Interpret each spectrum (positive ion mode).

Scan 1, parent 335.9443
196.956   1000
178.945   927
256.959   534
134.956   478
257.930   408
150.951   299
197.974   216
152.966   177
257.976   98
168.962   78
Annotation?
Likely inorganic or metal-containing ion. Elutes at 0.4 min.

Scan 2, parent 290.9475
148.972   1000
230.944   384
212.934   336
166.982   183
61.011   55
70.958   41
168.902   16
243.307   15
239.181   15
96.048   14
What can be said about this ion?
Likely inorganic or metal-containing ion. Elutes at 0.5 min.

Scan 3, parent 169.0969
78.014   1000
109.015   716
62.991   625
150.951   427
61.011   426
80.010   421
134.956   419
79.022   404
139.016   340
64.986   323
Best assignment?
Best ion formula, uncertain: C8H13N2O2+. This scan alone may not settle the call. Much of the strong signal is not assigned to this ion. Elutes at 0.5 min.

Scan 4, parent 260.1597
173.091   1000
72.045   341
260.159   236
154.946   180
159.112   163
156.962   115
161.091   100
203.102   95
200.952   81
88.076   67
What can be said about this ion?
Small ions: 173.091 C7H13N2O3+, 161.091 C6H13N2O3+, 88.076 C4H10NO+, 72.045 C3H6NO+. Ranked ion formulas (unconfirmed): C11H22N3O4+ (58% of fragment height). Elutes at 0.4 min.

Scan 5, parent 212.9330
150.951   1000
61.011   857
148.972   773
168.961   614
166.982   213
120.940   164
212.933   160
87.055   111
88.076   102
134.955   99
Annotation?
Likely inorganic or metal-containing ion. Elutes at 0.4 min.

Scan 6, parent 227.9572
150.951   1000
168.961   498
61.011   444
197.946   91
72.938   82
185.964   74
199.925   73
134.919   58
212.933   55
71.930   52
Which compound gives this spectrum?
Likely inorganic or metal-containing ion. Elutes at 0.5 min.

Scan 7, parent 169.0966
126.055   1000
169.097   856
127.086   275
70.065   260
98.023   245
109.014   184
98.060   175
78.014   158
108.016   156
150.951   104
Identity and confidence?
Ion C8H13N2O2+, likely [M+H]+ of C8H12N2O2; structure open. Elutes at 0.3 min.
Peaks: 70.065 = C4H8N+ loss of C4H5NO2; 98.023 = C4H4NO2+ loss of C4H9N; 98.060 = C5H8NO+ loss of C3H5NO; 126.055 = C6H8NO2+ loss of C2H5N; 127.086 = C6H11N2O+ loss of C2H2O; 169.097 = C8H13N2O2+ precursor

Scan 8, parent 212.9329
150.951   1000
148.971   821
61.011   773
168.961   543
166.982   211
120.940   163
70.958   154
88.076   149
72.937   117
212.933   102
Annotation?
Likely inorganic or metal-containing ion. Elutes at 0.4 min.

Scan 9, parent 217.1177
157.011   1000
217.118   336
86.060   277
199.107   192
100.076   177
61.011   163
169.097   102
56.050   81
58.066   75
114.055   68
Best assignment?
Best ion formula, uncertain: C9H17N2O4+. Elutes at 0.3 min.

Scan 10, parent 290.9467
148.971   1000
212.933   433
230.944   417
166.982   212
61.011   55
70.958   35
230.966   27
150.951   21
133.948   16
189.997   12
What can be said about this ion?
Likely inorganic or metal-containing ion. Elutes at 0.3 min.

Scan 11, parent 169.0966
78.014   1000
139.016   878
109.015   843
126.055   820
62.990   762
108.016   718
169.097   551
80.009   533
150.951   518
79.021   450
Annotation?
Best ion formula, uncertain: C8H13N2O2+. This ion alone may not settle the call. Much of the strong signal is not assigned to this ion. Elutes at 0.4 min.

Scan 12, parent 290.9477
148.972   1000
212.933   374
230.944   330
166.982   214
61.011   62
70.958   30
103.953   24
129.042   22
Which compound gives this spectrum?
Likely inorganic or metal-containing ion. Elutes at 0.5 min.

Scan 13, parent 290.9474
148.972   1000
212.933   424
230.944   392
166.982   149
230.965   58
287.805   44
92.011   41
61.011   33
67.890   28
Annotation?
Likely inorganic or metal-containing ion. Elutes at 0.5 min.

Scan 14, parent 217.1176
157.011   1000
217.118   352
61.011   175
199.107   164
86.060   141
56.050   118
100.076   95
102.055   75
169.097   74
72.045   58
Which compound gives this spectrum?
Best ion formula, uncertain: C9H17N2O4+. Much of the strong signal is not assigned to this ion. Elutes at 0.4 min.

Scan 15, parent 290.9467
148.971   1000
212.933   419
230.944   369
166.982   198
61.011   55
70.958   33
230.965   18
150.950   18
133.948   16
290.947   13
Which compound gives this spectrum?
Likely inorganic or metal-containing ion. Elutes at 0.4 min.

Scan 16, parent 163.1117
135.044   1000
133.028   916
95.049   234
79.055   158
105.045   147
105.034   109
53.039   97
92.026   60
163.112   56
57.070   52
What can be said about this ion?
Best ion formula, uncertain: C11H15O+. This spectrum alone may not be enough to confirm it. Elutes at 0.1 min.

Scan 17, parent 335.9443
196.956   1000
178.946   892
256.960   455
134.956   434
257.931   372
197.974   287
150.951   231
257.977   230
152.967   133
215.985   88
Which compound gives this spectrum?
Likely inorganic or metal-containing ion. Elutes at 0.4 min.

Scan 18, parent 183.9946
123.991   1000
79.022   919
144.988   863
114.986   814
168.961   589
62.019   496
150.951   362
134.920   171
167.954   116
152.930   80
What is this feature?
Likely inorganic or metal-containing ion. Elutes at 0.5 min.

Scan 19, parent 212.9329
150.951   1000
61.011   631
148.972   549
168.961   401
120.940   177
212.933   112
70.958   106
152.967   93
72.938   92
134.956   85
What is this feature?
Likely inorganic or metal-containing ion. Elutes at 0.4 min.

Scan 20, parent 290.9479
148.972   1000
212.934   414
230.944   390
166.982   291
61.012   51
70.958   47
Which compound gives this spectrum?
Likely inorganic or metal-containing ion. Elutes at 0.6 min.

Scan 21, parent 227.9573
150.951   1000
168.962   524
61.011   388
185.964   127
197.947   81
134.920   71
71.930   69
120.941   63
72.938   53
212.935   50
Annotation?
Likely inorganic or metal-containing ion. Elutes at 0.5 min.

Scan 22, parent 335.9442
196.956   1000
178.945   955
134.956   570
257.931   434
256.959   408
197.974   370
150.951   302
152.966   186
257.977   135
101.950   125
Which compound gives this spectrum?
Likely inorganic or metal-containing ion. Elutes at 0.4 min.

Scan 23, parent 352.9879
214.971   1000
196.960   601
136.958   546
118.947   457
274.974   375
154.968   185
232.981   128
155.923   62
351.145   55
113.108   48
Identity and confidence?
Likely inorganic or metal-containing ion. Elutes at 0.4 min.

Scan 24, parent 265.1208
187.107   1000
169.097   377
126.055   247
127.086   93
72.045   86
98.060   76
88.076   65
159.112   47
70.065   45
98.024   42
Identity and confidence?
Small ions: 88.076 C4H10NO+, 72.045 C3H6NO+. Ranked ion formulas (unconfirmed): C10H21N2O4S+ (91% of fragment height). Elutes at 0.4 min.

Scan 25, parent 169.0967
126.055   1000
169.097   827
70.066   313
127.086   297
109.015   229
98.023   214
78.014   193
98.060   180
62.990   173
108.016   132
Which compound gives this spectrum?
Ion C8H13N2O2+, likely [M+H]+ of C8H12N2O2; structure open. Elutes at 0.4 min.
Peaks: 70.066 = C4H8N+ loss of C4H5NO2; 98.023 = C4H4NO2+ loss of C4H9N; 98.060 = C5H8NO+ loss of C3H5NO; 126.055 = C6H8NO2+ loss of C2H5N; 127.086 = C6H11N2O+ loss of C2H2O; 169.097 = C8H13N2O2+ precursor

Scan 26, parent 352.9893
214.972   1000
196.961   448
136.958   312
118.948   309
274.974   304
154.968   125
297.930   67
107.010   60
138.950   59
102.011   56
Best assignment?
Likely inorganic or metal-containing ion. Elutes at 0.5 min.

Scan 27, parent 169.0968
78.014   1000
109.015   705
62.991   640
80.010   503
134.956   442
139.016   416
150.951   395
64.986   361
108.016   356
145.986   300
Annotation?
Best ion formula, uncertain: C8H13N2O2+. This scan alone may not settle the call. Much of the strong signal is not assigned to this ion. Elutes at 0.5 min.

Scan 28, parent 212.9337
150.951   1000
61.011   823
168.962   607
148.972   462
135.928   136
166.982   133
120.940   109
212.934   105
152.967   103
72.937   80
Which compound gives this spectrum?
Likely inorganic or metal-containing ion. Elutes at 0.5 min.

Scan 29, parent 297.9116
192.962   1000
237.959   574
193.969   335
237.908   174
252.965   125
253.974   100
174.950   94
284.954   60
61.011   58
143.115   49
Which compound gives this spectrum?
Likely inorganic or metal-containing ion. Elutes at 0.6 min.

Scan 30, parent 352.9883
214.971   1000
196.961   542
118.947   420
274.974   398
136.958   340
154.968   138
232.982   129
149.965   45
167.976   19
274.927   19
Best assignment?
Likely inorganic or metal-containing ion. Elutes at 0.4 min.

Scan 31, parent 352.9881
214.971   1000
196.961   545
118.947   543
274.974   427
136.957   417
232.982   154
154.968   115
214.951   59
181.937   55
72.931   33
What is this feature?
Likely inorganic or metal-containing ion. Elutes at 0.4 min.

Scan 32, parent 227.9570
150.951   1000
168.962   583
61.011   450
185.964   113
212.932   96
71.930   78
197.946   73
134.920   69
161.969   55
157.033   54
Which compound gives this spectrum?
Likely inorganic or metal-containing ion. Elutes at 0.6 min.

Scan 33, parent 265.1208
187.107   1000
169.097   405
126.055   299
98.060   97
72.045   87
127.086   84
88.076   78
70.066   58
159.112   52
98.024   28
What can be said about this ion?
Ranked ion formulas (unconfirmed): C10H21N2O4S+ (92% of fragment height). Top candidate: [M+H]+ of C10H20N2O4S. Assuming C10H21N2O4S+: main product ions: 187.107 C8H15N2O3+, 169.097 C8H13N2O2+, 159.112 C7H15N2O2+, 127.086 C6H11N2O+, 126.055 C6H8NO2+, 98.060 C5H8NO+, 88.076 C4H10NO+, 72.045 C3H6NO+, 70.066 C4H8N+. Elutes at 0.3 min.

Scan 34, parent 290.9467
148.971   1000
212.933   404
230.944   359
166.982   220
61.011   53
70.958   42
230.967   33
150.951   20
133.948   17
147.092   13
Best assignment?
Likely inorganic or metal-containing ion. Elutes at 0.4 min.

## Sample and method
Mass spectrometer: LTQ Orbitrap
Preparation in this study: Pure compounds analysed by LC-MS/MS on an LTQ Orbitrap in positive ion mode.
Run type: standard
Method: LTQ Orbitrap, positive mode
Material: pure plant-isolated natural compound
Project: MSMS-Chooser-[PF078-Stds-01]
Keywords: Natural produtcs, Plant isolated compounds, Pure compounds
